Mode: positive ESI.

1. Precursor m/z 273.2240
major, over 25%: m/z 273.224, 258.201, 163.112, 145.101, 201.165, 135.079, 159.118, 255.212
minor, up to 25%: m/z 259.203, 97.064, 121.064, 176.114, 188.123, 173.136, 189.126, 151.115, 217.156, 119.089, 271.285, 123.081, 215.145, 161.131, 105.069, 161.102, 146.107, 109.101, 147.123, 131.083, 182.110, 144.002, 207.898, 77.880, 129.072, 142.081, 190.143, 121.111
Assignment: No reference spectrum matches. Formula: undetermined. Losses from the precursor: H2O to 255.212. Eluted at 6.7 min.

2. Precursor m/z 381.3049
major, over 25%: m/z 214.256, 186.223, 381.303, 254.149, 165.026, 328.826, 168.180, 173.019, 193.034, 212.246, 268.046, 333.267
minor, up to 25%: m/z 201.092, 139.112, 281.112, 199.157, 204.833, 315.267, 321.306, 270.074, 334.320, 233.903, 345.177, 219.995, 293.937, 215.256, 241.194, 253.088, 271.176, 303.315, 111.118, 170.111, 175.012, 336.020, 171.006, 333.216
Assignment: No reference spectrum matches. Formula: undetermined. Eluted at 6.8 min.

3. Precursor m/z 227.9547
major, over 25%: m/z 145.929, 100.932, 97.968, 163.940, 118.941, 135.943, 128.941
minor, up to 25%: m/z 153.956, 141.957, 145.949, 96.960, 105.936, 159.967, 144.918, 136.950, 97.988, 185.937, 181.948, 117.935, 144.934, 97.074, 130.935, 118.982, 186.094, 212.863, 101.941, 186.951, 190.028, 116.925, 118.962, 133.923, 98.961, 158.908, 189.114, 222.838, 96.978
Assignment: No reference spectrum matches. Formula: undetermined. Losses from the precursor: CH2O2 to 181.948, CH2O2 + H2O to 163.940, C2H2O3 to 153.956. Eluted at 12.4 min.

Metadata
Mass spectrometer: maXis
Run details: run type: blank; method: aqueous extract, maXis
Title: Human dataset
Tags: Human, Gastrointestinal tract
Accession: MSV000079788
